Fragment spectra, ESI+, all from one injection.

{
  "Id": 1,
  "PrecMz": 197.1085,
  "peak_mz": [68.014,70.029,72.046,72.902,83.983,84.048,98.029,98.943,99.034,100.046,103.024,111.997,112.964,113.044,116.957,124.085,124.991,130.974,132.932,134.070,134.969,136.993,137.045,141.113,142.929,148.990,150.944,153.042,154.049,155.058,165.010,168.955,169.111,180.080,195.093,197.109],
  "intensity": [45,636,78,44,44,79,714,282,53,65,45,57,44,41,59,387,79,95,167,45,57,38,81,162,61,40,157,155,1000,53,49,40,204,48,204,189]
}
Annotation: Formula: undetermined. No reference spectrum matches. Elutes at 56 s.

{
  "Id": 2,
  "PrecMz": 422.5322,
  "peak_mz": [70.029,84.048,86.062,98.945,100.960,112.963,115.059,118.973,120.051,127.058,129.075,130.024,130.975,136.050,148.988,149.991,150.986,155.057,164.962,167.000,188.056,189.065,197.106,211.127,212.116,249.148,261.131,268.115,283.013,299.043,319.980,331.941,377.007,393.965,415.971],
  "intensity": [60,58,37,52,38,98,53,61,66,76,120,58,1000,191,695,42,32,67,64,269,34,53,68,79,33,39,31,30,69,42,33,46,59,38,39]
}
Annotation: Likely inorganic or metal-containing ion. Confidence 0.80. Elutes at 56 s.

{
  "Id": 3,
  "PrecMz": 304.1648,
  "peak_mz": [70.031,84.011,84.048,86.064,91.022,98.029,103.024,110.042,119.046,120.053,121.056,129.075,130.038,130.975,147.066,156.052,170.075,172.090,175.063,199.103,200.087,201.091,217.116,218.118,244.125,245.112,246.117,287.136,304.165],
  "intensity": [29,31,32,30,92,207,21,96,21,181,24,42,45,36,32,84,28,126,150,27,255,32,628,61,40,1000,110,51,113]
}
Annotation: Reads as magnesium adduct ion (MgC14H29O3Cl+). Confidence 0.91. Elutes at 60 s.

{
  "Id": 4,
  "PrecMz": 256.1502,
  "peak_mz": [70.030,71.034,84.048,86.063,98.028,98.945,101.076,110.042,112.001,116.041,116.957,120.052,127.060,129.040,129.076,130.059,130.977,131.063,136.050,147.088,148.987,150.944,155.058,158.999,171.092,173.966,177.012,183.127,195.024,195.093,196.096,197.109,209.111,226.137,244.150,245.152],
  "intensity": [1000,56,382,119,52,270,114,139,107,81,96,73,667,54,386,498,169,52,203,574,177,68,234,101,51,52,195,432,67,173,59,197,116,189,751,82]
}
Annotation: Formula: undetermined. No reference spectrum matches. Elutes at 62 s.

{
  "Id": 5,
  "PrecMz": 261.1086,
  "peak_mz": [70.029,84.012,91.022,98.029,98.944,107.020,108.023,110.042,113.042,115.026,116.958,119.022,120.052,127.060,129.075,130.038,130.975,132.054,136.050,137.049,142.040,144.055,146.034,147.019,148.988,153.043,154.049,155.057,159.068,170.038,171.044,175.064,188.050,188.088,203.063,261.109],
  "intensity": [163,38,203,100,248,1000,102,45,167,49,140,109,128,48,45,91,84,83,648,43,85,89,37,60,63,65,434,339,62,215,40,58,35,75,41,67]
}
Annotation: Fragments with one fitting formula: 154.049 C7H8NO3+, 144.055 C8H6N3+, 70.029 C3H4NO+. Formula: undetermined. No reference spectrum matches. Elutes at 65 s.

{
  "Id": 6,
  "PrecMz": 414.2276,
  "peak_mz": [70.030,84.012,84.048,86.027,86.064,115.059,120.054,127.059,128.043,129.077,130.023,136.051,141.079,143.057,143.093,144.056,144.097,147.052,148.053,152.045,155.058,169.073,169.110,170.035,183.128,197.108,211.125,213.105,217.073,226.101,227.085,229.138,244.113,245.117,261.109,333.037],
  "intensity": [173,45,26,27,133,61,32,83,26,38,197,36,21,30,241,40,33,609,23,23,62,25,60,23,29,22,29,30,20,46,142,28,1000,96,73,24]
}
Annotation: Reads as magnesium adduct ion (MgC18H36N3O4S+). Confidence 0.63. Elutes at 78 s.

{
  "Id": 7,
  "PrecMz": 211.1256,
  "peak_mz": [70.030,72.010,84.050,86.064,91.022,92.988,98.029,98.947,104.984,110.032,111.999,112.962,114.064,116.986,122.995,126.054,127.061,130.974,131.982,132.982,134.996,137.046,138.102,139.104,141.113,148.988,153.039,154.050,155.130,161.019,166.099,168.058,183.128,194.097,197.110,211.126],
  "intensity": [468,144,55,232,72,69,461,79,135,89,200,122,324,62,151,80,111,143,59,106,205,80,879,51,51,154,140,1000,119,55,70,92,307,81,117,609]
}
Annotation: Fragments with one fitting formula: 141.113 C6H13N4+. Formula: undetermined. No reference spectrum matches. Elutes at 83 s.

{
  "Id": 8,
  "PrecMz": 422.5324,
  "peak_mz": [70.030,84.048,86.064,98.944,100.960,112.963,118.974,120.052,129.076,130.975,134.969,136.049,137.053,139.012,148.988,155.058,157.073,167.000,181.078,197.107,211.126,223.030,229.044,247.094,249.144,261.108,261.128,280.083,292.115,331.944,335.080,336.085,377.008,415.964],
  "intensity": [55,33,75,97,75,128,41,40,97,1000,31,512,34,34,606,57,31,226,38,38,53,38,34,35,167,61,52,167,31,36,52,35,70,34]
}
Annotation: Likely inorganic or metal-containing ion. Confidence 0.80. Elutes at 92 s.

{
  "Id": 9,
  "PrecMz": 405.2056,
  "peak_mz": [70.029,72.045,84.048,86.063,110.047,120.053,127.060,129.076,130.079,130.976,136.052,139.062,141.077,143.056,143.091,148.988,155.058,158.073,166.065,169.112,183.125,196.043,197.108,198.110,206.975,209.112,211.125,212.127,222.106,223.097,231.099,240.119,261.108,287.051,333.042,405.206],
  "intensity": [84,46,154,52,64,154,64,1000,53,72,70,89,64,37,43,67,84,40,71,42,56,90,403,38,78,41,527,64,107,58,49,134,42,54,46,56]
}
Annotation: Fragments with one fitting formula: 141.077 C5H9N4O+, 70.029 C3H4NO+. Formula: undetermined. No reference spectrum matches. Elutes at 107 s.

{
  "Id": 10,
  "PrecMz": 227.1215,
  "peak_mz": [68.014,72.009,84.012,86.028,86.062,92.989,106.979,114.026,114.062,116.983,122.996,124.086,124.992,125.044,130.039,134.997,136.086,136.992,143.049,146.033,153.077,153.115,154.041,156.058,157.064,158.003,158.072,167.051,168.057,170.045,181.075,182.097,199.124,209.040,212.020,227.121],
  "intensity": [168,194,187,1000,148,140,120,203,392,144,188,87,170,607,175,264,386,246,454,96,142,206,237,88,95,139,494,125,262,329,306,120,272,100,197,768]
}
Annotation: Formula: undetermined. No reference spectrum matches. Elutes at 108 s.

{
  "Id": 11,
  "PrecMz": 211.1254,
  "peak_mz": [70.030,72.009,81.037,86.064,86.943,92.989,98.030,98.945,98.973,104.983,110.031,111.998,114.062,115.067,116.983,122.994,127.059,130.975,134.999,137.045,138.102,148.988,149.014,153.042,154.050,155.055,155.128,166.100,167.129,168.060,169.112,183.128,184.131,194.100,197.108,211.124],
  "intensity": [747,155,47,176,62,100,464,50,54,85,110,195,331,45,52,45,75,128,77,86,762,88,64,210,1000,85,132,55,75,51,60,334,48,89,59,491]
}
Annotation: Formula: undetermined. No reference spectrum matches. Elutes at 113 s.

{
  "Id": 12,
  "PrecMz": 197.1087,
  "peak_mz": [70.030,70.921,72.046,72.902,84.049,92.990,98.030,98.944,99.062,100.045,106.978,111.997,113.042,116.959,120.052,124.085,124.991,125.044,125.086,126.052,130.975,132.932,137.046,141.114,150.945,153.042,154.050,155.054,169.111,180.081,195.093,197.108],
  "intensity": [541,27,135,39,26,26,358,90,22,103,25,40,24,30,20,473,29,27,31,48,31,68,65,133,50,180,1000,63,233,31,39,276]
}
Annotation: Formula: undetermined. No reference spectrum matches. Elutes at 114 s.

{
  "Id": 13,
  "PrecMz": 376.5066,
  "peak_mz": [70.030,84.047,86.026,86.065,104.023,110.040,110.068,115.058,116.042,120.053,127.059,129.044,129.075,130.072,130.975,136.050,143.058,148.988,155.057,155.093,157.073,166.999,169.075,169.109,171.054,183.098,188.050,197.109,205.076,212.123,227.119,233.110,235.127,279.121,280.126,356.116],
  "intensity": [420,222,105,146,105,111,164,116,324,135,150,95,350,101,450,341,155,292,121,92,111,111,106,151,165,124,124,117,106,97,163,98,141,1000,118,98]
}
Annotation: Likely inorganic or metal-containing ion. A better scan would help confirm this. Confidence 0.67. Elutes at 127 s.

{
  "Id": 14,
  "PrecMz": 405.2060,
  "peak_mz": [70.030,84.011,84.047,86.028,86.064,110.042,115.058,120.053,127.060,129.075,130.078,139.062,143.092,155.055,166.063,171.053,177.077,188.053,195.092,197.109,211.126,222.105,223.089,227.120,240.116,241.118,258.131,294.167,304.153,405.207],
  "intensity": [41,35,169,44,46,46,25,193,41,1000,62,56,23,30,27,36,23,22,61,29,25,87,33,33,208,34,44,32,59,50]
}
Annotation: Reads as magnesium adduct ion (MgC14H34N2O8Na+). Confidence 0.58. Elutes at 128 s.

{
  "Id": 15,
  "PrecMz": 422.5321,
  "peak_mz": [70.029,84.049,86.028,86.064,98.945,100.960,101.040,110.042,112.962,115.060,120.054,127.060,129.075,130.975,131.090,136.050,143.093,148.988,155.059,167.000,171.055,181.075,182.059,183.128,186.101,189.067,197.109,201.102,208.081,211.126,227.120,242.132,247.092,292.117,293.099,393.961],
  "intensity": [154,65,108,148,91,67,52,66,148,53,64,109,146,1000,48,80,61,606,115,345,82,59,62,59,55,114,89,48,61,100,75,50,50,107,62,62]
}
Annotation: Likely inorganic or metal-containing ion. A better scan would help confirm this. Confidence 0.78. Elutes at 131 s.

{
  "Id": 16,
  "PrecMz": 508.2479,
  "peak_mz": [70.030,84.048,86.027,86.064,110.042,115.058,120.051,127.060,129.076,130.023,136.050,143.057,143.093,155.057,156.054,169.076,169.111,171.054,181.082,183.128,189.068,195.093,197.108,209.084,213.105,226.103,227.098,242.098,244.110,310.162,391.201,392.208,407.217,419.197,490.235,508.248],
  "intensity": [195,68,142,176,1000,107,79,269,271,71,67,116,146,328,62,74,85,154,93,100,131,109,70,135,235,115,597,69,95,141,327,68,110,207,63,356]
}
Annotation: Fragments with one fitting formula: 143.093 C5H11N4O+. Formula: undetermined. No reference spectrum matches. Elutes at 135 s.

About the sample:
Sample origin: Propionibacterium sp.
Mass spectrometer: impact HD
Preparation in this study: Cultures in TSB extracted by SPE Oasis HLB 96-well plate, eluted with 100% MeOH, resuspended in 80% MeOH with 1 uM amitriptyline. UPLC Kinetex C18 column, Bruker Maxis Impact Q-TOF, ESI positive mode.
Medium: TSB
Material: culture extract of skin isolate
Setting: human skin isolate
Extract: SPE HLB, 100% MeOH elution
Project: Human Skin Microbiome Isolates
Tags: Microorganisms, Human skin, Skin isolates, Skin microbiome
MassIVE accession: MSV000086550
